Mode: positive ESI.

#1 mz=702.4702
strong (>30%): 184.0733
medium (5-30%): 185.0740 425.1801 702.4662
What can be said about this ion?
Tentative composition C37H69NO9P+. Retention 504 s.

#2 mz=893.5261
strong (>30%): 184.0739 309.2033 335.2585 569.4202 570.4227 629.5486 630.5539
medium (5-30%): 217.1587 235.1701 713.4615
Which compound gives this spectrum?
Mass differences fit C6H12O6 to 713.4615, C12H20O10 to 569.4202. Retention 514 s.

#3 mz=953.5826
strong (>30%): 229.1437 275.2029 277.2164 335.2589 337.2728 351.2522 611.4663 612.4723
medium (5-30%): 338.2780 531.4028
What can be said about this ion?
Unknown. Retention 534 s.

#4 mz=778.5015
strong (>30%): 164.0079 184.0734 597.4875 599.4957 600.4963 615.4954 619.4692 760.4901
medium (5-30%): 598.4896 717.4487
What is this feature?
Mass differences fit H2O to 760.4901. Retention 552 s.

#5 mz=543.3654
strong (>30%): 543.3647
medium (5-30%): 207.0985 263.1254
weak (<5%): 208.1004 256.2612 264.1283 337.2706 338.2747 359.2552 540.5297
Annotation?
Tentative composition C31H52NaO6+. Retention 563 s.
Assigned peaks: 543.3647: C31H52NaO6+ (precursor) | 359.2552: C21H36NaO3+ | 337.2706: C19H38NaO3+ | 263.1254: C13H20NaO4+ | 207.0985: C10H16NaO3+

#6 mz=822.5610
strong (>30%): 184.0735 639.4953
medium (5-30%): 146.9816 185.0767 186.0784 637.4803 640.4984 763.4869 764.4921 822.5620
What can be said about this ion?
A weak lead: PC 38:6;O, C46H80NO9P, [M+H]+. (p = 0.54). Retention 585 s.
Assigned peaks: 822.5620: C46H81NO9P+ (precursor) | 639.4953: C34H72O8P+

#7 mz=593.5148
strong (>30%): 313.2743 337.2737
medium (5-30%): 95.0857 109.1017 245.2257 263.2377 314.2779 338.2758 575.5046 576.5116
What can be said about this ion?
Tentative composition C37H69O5+. Retention 676 s.
Assigned peaks: 575.5046: C37H67O4+ loss of H2O | 337.2737: C21H37O3+ | 313.2743: C19H37O3+ | 263.2377: C18H31O+ | 245.2257: C18H29+ | 109.1017: C8H13+ | 95.0857: C7H11+

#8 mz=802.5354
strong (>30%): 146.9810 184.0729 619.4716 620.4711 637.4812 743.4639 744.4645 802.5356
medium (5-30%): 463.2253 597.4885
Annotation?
Likely the lipid PC 36:5 (C44H78NO8P, [M+Na]+). A better scan would help confirm this. (p = 0.89). Retention 681 s.
Assigned peaks: 802.5356: C44H78NNaO8P+ (precursor) | 743.4639: C41H69NaO8P+ loss of C3H9N | 597.4885: C39H65O4+ | 463.2253: C25H36O6P+ | 146.9810: C2H5NaO4P+

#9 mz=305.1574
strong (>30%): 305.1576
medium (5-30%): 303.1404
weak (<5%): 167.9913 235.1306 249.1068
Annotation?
Tentative composition C16H19F2N4+. Retention 783 s.

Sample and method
Source given for the study: food metagenome
Instrument: maXis
Extract: ethanol
Material: food and beverage
Method: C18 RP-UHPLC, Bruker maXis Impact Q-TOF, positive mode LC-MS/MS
Project: Global Foodomics dataset 3500
